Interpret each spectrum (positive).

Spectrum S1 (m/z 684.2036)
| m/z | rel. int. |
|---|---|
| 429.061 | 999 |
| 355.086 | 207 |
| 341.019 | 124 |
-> Reads as siloxane background ion. This scan alone may not settle the call. Observed at 21.7 min.

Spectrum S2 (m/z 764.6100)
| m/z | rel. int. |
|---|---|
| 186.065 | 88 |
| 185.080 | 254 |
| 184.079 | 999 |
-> Tentative composition C42H85NO8P+. The selected precursor is its M+2 isotope peak. Observed at 21.8 min.

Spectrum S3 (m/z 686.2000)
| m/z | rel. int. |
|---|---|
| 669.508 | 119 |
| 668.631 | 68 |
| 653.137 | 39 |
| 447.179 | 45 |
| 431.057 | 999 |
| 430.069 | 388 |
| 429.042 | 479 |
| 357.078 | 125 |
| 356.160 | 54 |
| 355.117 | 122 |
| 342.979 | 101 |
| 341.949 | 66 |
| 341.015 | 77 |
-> Reads as siloxane background ion. This scan alone may not settle the call. Observed at 21.8 min.

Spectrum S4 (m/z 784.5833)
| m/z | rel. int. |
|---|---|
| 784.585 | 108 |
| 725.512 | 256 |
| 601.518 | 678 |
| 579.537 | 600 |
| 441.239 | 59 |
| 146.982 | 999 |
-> Tentative composition C42H84NNaO8P+. Likely class: Glycerophospholipids. Observed at 21.8 min.
Peak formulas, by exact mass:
146.982 = C2H5NaO4P+
441.239 = C21H39NaO6P+
579.537 = C37H71O4+
725.512 = C39H75NaO8P+ loss of C3H9N
784.585 = precursor

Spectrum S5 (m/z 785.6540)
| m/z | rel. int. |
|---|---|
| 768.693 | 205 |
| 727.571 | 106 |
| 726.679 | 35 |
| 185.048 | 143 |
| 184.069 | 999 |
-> Ion formula C45H90N2O6P+; adduct and structure open. Observed at 21.9 min.

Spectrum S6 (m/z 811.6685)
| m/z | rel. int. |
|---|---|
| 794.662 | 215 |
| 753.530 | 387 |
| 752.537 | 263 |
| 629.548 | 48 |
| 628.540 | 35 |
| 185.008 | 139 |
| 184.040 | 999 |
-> Tentative composition C47H92N2O6P+. This scan alone may not settle the call. Observed at 22.0 min.

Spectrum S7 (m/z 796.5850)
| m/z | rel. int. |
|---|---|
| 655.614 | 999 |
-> Ion formula C45H83NO8P+; adduct and structure open. This scan alone may not settle the call. Observed at 22.0 min.

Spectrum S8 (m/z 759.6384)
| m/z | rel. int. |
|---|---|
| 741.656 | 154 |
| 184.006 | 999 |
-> Tentative composition C43H88N2O6P+. This scan alone may not settle the call. Observed at 22.1 min.

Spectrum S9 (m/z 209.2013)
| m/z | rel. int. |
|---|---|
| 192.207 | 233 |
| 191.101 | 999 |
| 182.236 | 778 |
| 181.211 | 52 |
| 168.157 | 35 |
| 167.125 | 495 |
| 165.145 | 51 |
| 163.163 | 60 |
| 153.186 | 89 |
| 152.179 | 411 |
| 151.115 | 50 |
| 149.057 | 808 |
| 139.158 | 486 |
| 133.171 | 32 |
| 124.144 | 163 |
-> Ion formula C13H25N2+; adduct and structure open. This scan alone may not settle the call. Observed at 22.3 min.

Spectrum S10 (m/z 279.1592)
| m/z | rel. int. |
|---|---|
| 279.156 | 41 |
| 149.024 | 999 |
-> Ion C16H23O4+, likely [M+H]+ of C16H22O4; structure open. Likely class: Benzene and substituted derivatives. Observed at 22.4 min.
Peak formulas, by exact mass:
149.024 = C8H5O3+
Possible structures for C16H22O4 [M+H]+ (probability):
Dibutyl phthalate, CCCCOC(=O)c1ccccc1C(=O)OCCCC: 30%
Diisobutyl phthalate, CC(C)COC(=O)c1ccccc1C(=O)OCC(C)C: 6%
Octyl hydrogen phthalate, CCCCCCCCOC(=O)c1ccccc1C(=O)O: 5%
none of these: 59%

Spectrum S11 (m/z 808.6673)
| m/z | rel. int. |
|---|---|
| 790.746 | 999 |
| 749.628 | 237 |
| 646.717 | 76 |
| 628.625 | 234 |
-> Tentative composition C48H90NO8+. Some main peaks are unassigned, so the spectrum may be mixed. Observed at 22.4 min.

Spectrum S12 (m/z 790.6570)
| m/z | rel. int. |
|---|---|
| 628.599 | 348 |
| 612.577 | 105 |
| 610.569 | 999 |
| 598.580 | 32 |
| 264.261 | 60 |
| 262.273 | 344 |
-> Tentatively the lipid HexCer 42:3;O2 (C48H89NO8, [M+H-H2O]+). This scan alone may not settle the call. Observed at 22.4 min.
Peak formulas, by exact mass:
610.569 = C42H74O2+•

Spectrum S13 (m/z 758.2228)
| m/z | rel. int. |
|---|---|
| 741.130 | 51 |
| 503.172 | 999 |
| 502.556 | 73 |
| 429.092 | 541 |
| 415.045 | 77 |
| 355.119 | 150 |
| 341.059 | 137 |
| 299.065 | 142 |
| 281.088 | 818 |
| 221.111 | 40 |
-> Reads as siloxane background ion. This scan alone may not settle the call. Observed at 22.6 min.

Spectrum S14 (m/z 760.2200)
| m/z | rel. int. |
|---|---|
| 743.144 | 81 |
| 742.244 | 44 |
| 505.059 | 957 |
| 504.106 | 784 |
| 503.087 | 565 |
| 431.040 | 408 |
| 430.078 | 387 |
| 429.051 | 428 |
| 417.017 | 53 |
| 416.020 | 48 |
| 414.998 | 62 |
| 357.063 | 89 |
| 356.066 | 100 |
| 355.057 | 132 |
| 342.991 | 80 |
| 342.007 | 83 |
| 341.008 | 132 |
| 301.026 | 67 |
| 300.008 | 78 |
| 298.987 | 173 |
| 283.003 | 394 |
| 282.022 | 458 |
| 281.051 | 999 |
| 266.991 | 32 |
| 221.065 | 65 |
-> Reads as siloxane background ion. This scan alone may not settle the call. Observed at 22.6 min.

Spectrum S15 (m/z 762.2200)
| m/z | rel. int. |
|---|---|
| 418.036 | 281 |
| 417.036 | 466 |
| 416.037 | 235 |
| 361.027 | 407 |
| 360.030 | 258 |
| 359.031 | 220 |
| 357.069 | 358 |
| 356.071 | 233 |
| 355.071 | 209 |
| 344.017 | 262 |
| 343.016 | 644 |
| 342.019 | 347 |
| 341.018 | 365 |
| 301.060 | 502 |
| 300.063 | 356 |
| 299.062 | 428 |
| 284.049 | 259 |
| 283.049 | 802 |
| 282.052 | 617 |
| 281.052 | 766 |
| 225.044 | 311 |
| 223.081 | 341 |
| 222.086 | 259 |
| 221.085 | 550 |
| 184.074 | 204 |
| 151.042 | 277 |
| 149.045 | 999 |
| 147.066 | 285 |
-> Low-mass fragments fit 149.045 C5H9O5+, 147.066 C6H11O4+. Observed at 22.6 min.

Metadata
Organism: Homo sapiens
Acquired on: LTQ Velos ETD
Sample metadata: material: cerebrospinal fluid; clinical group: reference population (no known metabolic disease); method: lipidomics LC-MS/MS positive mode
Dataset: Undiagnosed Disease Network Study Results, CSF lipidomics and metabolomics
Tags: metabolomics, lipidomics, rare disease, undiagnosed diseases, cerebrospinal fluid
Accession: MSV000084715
